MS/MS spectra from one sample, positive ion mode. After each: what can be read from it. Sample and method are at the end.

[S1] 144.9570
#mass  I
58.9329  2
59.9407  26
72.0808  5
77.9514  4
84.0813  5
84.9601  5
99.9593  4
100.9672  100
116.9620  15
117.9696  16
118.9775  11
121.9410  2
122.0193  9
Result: Likely inorganic or metal-containing ion. Retention time: 0.9 min. Collision energy 30.

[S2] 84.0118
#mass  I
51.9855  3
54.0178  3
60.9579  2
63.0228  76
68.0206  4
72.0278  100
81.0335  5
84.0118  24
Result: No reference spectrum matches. No confident formula. The spectrum may be mixed. Retention time: 0.9 min. Collision energy 30.

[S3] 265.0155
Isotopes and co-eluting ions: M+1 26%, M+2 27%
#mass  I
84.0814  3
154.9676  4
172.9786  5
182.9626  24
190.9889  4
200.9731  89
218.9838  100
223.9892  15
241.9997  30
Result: Likely inorganic or metal-containing ion. Retention time: 0.9 min. Collision energy 30.

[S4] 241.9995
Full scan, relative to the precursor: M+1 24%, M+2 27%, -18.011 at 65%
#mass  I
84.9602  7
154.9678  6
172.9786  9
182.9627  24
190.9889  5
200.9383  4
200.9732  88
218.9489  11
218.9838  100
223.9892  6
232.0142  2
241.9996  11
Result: Likely inorganic or metal-containing ion. Retention time: 0.9 min. Collision energy 30.

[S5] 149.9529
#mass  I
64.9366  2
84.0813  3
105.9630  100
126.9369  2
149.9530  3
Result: Likely inorganic or metal-containing ion. Retention time: 0.9 min. Collision energy 30.

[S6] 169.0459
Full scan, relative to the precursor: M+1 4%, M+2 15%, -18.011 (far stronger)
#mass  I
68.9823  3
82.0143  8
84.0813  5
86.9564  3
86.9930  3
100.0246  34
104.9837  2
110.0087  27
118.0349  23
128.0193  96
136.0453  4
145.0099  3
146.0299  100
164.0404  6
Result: Likely magnesium adduct ion: MgC5H9N2O3+. Retention time: 0.9 min. Collision energy 30.

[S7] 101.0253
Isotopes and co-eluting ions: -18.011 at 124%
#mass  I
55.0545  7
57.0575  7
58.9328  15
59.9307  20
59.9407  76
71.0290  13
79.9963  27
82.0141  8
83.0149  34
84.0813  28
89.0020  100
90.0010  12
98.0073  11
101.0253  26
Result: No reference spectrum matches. No confident formula. Mass differences fit H2O to 83.0149. Retention time: 0.9 min. Collision energy 30.

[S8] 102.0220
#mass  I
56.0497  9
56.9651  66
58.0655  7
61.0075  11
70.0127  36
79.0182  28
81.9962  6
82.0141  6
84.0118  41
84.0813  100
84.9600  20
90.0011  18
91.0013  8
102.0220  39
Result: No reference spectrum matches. No confident formula. Mass differences fit H2O to 84.0118, C2H7N to 56.9651. The spectrum may be mixed. Retention time: 0.9 min. Collision energy 30.

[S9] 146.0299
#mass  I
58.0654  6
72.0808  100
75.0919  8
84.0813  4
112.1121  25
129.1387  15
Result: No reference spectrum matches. No confident formula. The spectrum may be mixed. Retention time: 0.9 min. Collision energy 30.

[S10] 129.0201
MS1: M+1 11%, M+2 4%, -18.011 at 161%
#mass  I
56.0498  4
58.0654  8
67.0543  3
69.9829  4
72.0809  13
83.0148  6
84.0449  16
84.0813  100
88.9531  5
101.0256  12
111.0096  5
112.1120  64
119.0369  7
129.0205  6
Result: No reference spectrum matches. No confident formula. Mass differences fit CO to 101.0256. Retention time: 0.9 min. Collision energy 30.

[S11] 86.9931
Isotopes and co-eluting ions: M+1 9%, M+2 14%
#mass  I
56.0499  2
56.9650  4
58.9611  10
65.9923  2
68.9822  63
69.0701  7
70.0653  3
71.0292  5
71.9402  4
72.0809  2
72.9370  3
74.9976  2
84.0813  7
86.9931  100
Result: Likely inorganic or metal-containing ion. Retention time: 0.9 min. Collision energy 30.

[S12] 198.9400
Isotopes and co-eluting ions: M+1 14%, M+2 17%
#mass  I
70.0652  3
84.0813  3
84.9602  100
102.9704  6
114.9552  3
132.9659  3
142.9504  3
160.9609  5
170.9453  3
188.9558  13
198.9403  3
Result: Likely inorganic or metal-containing ion. Retention time: 0.9 min. Collision energy 30.

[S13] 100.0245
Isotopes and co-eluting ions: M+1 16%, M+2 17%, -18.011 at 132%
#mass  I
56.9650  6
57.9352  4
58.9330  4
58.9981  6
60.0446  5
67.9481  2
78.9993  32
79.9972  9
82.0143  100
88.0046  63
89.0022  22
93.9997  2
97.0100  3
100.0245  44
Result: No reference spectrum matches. No confident formula. Mass differences fit H2O to 82.0143. Retention time: 0.9 min. Collision energy 30.

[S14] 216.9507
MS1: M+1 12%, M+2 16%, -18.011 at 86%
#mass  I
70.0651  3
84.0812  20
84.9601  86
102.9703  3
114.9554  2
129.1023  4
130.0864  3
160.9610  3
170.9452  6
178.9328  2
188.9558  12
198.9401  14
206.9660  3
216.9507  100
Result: Likely inorganic or metal-containing ion. Retention time: 0.9 min. Collision energy 30.

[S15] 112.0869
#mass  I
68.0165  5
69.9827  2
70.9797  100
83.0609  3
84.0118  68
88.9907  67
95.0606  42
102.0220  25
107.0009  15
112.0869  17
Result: Composition C5H10N3+; not identified further. This scan alone may not settle the call. Some main peaks are unassigned, so the spectrum may be mixed. The spectrum may be mixed. Retention time: 0.9 min. Collision energy 30.

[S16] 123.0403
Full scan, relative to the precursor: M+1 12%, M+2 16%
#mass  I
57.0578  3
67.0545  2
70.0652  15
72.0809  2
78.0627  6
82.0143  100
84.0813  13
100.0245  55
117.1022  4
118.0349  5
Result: Likely magnesium adduct ion: MgC4H7N2O+. Retention time: 0.9 min. Collision energy 30.

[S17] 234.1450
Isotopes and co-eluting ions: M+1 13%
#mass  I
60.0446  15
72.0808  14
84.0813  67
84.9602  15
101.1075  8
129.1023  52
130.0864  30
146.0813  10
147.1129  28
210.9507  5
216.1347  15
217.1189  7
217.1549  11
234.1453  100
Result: Likely Seryl-lysine, NCCCCC(NC(=O)C(N)CO)C(=O)O or a close isomer (C9H19N3O4, [M+H]+). Likely class: Carboxylic acids and derivatives. Retention time: 0.9 min. Collision energy 30.
Candidates for C9H19N3O4 [M+H]+, with the chance of each: 0.75 Seryl-lysine, NCCCCC(NC(=O)C(N)CO)C(=O)O; 0.25 something else
Fragment ions: 60.0446 C2H6NO+ (loss of C7H14N2O3); 72.0808 C4H10N+ (loss of C5H10N2O4); 84.0813 C5H10N+ (loss of C4H10N2O4); 101.1075 C5H13N2+ (loss of C4H7NO4); 129.1023 C6H13N2O+ (loss of C3H7NO3); 130.0864 C6H12NO2+ (loss of C3H8N2O2); 146.0813 C6H12NO3+ (loss of C3H8N2O); 147.1129 C6H15N2O2+ (loss of C3H5NO2); 216.1347 C9H18N3O3+ (loss of H2O); 217.1189 C9H17N2O4+ (loss of NH3); 234.1453 C9H20N3O4+ (precursor)

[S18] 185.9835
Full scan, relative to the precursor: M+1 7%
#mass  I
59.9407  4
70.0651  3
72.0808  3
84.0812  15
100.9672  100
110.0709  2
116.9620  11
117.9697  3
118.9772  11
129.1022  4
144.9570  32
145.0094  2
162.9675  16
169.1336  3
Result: Likely inorganic or metal-containing ion. Retention time: 0.9 min. Collision energy 30.

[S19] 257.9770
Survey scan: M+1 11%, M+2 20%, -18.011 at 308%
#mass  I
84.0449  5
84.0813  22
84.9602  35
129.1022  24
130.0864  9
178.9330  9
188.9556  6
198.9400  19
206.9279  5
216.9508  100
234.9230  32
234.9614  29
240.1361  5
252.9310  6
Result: Likely inorganic or metal-containing ion. Retention time: 0.9 min. Collision energy 30.

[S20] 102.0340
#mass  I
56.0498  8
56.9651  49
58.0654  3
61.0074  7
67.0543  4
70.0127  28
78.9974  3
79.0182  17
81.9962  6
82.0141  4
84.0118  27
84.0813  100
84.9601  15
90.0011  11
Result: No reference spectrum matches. No confident formula. The spectrum may be mixed. Retention time: 0.9 min. Collision energy 30.

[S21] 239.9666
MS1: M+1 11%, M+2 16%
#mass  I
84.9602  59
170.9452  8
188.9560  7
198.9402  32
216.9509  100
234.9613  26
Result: Likely inorganic or metal-containing ion. Retention time: 0.9 min. Collision energy 30.

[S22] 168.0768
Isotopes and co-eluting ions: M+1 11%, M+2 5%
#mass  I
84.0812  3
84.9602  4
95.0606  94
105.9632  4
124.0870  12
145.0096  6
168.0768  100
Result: Likely Spinacine, O=C(O)C1Cc2[nH]cnc2CN1 (C7H9N3O2, [M+H]+). Likely class: Carboxylic acids and derivatives. Retention time: 1.0 min. Collision energy 30.
Candidates for C7H9N3O2 [M+H]+, with the chance of each: 0.84 Spinacine, O=C(O)C1Cc2[nH]cnc2CN1; 0.16 something else
Fragment ions: 95.0606 C5H7N2+ (loss of C2H3NO2); 124.0870 C6H10N3+ (loss of CO2); 168.0768 C7H10N3O2+ (precursor)

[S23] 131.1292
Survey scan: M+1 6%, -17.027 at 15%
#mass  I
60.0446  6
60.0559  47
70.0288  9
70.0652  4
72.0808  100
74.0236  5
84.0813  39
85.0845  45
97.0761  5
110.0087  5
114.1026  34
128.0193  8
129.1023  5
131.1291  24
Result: Tentatively Agmatine, N=C(N)NCCCCN (C5H14N4, [M+H]+). This spectrum alone may not be enough to confirm it. Retention time: 1.0 min. Collision energy 30.
Candidates for C5H14N4 [M+H]+, with the chance of each: 0.61 Agmatine, N=C(N)NCCCCN; 0.39 something else
Fragment ions: 70.0652 C4H8N+ (loss of CH7N3); 72.0808 C4H10N+ (loss of CH5N3); 114.1026 C5H12N3+ (loss of NH3); 131.1291 C5H15N4+ (precursor)

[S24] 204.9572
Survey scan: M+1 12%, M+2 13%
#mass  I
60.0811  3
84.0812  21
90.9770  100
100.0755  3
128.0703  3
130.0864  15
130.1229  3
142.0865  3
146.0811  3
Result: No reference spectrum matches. No confident formula. Retention time: 1.0 min. Collision energy 30.

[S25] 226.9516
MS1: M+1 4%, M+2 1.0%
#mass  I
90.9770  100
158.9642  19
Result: Likely salt cluster ion: C3HO4F3Na3+. Retention time: 1.0 min. Collision energy 30.

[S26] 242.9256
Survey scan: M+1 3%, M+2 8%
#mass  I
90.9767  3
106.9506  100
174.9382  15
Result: Likely salt cluster ion: C3H3O6Na3K+. Retention time: 1.0 min. Collision energy 30.

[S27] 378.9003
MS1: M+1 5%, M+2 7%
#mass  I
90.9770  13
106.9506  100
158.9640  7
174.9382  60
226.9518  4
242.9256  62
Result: Likely inorganic or metal-containing ion. Retention time: 1.0 min. Collision energy 30.

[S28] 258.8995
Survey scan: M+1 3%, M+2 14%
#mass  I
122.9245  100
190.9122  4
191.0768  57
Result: Likely salt cluster ion: C3HO4F3NaK2+. Retention time: 1.0 min. Collision energy 30.

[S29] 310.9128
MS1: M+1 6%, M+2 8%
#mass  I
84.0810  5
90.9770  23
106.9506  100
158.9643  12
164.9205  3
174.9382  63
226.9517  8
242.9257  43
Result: Likely inorganic or metal-containing ion. Retention time: 1.0 min. Collision energy 30.

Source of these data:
Acquired on: Thermo Q Exactive Orbitrap
Sample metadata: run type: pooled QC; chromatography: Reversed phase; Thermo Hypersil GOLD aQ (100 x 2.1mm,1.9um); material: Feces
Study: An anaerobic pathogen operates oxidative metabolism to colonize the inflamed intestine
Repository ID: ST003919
